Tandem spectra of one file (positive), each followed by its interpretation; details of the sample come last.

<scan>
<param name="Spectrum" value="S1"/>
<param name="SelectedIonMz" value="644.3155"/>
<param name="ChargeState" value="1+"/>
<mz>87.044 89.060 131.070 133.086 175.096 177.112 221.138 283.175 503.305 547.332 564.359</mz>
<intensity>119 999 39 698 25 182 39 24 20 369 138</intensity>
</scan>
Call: Mass differences fit SO3 to 564.359. Peaks explained: 547.332 C24H51O13+, 133.086 C6H13O3+, 89.060 C4H9O2+. [M+NH4]+ of C24H50O16S; best candidate, uncertain: O=S(=O)(O)OCCOCCOCCOCCOCCOCCOCCOCCOCCOCCOCCOCCO. Estimated probability 0.64. RT 4.3 min.
Possible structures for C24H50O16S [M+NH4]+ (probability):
0.64 O=S(=O)(O)OCCOCCOCCOCCOCCOCCOCCOCCOCCOCCOCCOCCO
0.36 other

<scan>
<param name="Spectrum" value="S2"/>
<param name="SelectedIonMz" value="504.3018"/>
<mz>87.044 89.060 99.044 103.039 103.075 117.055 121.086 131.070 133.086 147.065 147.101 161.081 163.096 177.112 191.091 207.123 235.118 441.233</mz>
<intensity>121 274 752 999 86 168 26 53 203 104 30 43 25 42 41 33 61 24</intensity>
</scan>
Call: Fragments: 103.039 C4H7O3+, 99.044 C5H7O2+, 89.060 C4H9O2+. Ion C21H46NO12+, likely [M+NH4]+ of C21H42O12; structure open. Estimated probability 0.88. RT 4.3 min.
Possible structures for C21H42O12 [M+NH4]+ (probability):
0.26 O=C(O)CCOCCOCCOCCOCCOCCOCCOCCOCCOCCO
0.07 O=C(CCOCCOCCOCCOCCOCCOCCOCCOCCO)OCCO (in silico)
0.67 other

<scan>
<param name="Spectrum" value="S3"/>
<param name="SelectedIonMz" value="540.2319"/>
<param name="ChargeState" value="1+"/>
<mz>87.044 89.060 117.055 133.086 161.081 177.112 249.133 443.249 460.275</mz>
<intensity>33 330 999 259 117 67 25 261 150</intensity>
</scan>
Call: Mass differences fit SO3 to 460.275. Small ions: 133.086 C6H13O3+, 117.055 C5H9O3+, 89.060 C4H9O2+. Possible markers: 133.086 (polyethylene glycol unit), 89.060 (polyethylene glycol unit). Candidate ion formulas, none certain: C19H42NO14S+ (100% of fragment height). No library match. RT 4.4 min.

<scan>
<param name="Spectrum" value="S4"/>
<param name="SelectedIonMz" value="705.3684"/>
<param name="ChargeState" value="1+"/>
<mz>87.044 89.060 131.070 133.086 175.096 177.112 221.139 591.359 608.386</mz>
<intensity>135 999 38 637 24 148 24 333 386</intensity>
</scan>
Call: Small ions: 133.086 C6H13O3+, 89.060 C4H9O2+, 87.044 C4H7O2+. Possible markers: 133.086 (polyethylene glycol unit), 89.060 (polyethylene glycol unit). Candidate ion formulas, none certain: C38H59O8P2+ (98% of fragment height). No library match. RT 4.5 min.

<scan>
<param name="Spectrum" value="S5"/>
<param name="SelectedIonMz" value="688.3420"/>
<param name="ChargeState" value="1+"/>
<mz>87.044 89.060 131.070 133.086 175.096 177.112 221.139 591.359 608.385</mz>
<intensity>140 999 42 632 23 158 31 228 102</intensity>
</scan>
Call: Mass differences fit SO3 to 608.385. Assigned ions: 591.359 C26H55O14+, 177.112 C8H17O4+, 133.086 C6H13O3+, 89.060 C4H9O2+. Best ion formula, uncertain: C26H58NO17S+. Estimated probability 0.61. RT 4.5 min.
Possible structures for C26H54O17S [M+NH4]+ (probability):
0.49 O=S(=O)(O)OCCOCCOCCOCCOCCOCCOCCOCCOCCOCCOCCOCCOCCO
0.51 other

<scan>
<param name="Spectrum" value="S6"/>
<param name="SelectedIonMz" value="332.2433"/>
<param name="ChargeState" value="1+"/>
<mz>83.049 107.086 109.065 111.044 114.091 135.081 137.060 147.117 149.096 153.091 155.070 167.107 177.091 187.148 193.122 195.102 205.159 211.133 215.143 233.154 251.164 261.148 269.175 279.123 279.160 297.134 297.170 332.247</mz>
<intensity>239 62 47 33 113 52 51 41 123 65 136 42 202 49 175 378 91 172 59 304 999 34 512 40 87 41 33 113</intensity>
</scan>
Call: Peaks explained: 269.175 C15H25O4+, 251.164 C15H23O3+. Ion C17H34NO5+, likely [M+NH4]+ of C17H30O5; structure open. Estimated probability 0.80. RT 4.8 min.

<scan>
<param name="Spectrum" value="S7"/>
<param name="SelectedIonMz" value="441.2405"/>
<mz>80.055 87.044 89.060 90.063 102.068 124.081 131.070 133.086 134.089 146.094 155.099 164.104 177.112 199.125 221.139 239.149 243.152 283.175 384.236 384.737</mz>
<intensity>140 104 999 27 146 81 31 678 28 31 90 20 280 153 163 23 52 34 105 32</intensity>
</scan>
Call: Small ions: 133.086 C6H13O3+, 89.060 C4H9O2+, 87.044 C4H7O2+. Possible markers: 133.086 (polyethylene glycol unit), 89.060 (polyethylene glycol unit). No confident formula. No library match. RT 5.0 min.

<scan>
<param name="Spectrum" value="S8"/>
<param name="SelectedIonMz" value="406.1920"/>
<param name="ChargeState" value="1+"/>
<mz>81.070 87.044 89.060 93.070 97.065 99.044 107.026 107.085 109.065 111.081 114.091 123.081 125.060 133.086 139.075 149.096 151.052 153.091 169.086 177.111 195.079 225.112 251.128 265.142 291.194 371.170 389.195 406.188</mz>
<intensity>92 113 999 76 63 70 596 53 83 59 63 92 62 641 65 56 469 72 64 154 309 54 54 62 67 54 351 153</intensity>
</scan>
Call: Small ions: 133.086 C6H13O3+, 89.060 C4H9O2+, 87.044 C4H7O2+. Possible markers: 133.086 (polyethylene glycol unit), 89.060 (polyethylene glycol unit). No confident formula. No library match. RT 5.1 min.

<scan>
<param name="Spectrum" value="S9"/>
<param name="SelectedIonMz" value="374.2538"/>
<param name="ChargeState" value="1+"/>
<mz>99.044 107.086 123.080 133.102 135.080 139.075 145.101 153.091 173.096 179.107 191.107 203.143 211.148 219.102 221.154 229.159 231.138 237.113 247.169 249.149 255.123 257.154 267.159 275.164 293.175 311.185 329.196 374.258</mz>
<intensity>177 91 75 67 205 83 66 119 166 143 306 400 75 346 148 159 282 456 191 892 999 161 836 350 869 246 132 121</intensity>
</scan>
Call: Reads as calcium adduct ion (CaC14H39N4O3Na+). Estimated probability 0.64. RT 5.2 min.

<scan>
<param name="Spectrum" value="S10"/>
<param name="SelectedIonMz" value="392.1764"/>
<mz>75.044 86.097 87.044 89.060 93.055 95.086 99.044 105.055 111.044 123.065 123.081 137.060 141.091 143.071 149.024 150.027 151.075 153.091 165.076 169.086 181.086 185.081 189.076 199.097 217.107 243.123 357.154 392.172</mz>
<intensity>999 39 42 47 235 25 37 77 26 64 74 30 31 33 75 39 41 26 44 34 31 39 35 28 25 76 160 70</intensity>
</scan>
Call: Peaks explained: 93.055 C3H9O3+, 75.044 C3H7O2+. Best ion formula, uncertain: C13H30NO12+. Estimated probability 0.55. RT 5.3 min.
Possible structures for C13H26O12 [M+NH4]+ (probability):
0.22 COCOCOCOCOCOCOCOCOCOCOC(C)=O
0.78 other

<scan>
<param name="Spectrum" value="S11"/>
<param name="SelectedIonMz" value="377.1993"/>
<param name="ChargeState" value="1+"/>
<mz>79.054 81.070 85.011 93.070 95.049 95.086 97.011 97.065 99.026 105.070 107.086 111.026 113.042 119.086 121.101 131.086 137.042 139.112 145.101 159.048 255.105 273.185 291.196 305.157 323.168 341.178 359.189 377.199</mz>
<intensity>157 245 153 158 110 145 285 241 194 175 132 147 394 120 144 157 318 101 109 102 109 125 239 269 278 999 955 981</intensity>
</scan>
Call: Mass differences fit H2O to 359.189, 2 H2O to 341.178, 3 H2O to 323.168. Candidate ion formulas, none certain: C18H33O6S+ (100% of fragment height). Top candidate: [M+H]+ of C18H32O6S. If C18H33O6S+: fragments: 359.189 C18H31O5S+, 341.178 C18H29O4S+, 113.042 C6H9S+. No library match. RT 5.5 min.

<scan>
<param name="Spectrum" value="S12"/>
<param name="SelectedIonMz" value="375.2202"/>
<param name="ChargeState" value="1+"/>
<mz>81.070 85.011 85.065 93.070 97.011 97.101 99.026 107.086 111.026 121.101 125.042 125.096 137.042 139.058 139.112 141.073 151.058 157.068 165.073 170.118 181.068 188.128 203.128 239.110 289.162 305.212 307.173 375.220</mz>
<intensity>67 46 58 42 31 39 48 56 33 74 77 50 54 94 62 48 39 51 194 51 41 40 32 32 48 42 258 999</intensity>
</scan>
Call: Small ions: 139.112 C9H15O+, 121.101 C9H13+, 81.070 C6H9+. No confident formula. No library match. RT 5.6 min.

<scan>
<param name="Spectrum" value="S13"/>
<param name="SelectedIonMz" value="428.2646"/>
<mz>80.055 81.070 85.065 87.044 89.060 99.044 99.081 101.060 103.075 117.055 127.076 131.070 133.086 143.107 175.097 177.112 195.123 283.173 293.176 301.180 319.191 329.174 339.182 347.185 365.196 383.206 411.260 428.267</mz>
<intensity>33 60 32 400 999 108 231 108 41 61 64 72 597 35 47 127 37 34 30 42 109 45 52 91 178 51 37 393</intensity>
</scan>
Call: Fragments: 133.086 C6H13O3+, 99.081 C6H11O+, 89.060 C4H9O2+, 87.044 C4H7O2+. Ion C22H38NO7+, likely [M+NH4]+ of C22H34O7; structure open. Estimated probability 0.78. RT 6.0 min.

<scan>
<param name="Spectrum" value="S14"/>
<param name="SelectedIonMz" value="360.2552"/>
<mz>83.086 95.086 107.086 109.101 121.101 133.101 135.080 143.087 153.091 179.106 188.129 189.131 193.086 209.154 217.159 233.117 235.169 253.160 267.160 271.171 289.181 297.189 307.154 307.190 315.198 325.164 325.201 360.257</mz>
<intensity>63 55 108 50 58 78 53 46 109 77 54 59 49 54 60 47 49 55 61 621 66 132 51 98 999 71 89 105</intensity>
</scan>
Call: Mass differences fit C2H7N to 315.198. Small ions: 153.091 C9H13O2+, 133.101 C10H13+, 107.086 C8H11+. No confident formula. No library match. RT 6.0 min.

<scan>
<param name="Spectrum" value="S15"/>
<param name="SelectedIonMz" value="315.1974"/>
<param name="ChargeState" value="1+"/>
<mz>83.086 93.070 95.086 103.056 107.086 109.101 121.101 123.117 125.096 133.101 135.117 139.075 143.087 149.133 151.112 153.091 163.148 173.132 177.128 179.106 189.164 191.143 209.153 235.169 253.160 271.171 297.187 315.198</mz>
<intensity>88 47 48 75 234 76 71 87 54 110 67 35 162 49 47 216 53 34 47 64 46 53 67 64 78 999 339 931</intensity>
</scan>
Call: Mass differences fit H2O to 297.187. Small ions: 153.091 C9H13O2+, 133.101 C10H13+, 107.086 C8H11+. No confident formula. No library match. RT 6.1 min.

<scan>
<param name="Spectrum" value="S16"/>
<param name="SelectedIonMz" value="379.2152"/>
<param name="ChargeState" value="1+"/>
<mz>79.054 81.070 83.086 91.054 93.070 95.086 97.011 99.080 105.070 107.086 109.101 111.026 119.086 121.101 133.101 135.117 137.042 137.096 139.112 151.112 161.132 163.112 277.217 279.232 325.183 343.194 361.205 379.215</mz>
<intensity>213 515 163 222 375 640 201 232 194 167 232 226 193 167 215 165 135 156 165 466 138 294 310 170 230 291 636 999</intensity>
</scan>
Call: Mass differences fit H2O to 361.205, 2 H2O to 343.194, 3 H2O to 325.183. Best ion formula, uncertain: C17H32NO8+. What was isolated is the M+1 isotope of that ion. Estimated probability 0.64. RT 6.1 min.

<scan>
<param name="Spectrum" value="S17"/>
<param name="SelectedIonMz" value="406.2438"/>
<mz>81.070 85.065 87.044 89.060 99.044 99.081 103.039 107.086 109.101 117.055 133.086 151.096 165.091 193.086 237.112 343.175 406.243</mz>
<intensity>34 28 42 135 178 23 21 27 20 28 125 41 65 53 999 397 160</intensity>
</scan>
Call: Best ion formula, uncertain: C19H36NO8+. Another ion of the same compound would help confirm this. RT 6.2 min.

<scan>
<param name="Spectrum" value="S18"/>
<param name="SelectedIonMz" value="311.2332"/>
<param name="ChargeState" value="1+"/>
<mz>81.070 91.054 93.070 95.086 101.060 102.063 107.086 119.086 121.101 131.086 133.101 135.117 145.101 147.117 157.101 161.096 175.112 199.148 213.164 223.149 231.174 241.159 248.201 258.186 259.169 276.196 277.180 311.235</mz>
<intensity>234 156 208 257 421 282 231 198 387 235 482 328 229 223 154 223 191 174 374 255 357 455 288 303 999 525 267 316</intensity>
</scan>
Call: Mass differences fit H2O + NH3 to 276.196. Best ion formula, uncertain: C17H31N2O3+. A better scan would help confirm this. Estimated probability 0.80. RT 6.4 min.

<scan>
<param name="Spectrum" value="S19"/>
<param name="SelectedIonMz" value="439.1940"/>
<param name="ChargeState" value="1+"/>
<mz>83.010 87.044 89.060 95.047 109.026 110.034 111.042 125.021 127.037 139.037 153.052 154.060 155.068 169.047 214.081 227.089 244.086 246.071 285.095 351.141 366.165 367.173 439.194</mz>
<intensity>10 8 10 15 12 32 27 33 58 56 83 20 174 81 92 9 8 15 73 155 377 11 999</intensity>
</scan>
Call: Main product ions: 351.141 C16H24NaO7+, 285.095 C11H18NaO7+, 169.047 C6H10NaO4+, 155.068 C6H12NaO3+, 153.052 C6H10NaO3+, 127.037 C4H8NaO3+. Ion C20H32NaO9+, likely [M+Na]+ of C20H32O9; structure open. Estimated probability 0.79. RT 6.5 min.

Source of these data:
Source given for the study: environmental samples
Instrument: Q Exactive
Study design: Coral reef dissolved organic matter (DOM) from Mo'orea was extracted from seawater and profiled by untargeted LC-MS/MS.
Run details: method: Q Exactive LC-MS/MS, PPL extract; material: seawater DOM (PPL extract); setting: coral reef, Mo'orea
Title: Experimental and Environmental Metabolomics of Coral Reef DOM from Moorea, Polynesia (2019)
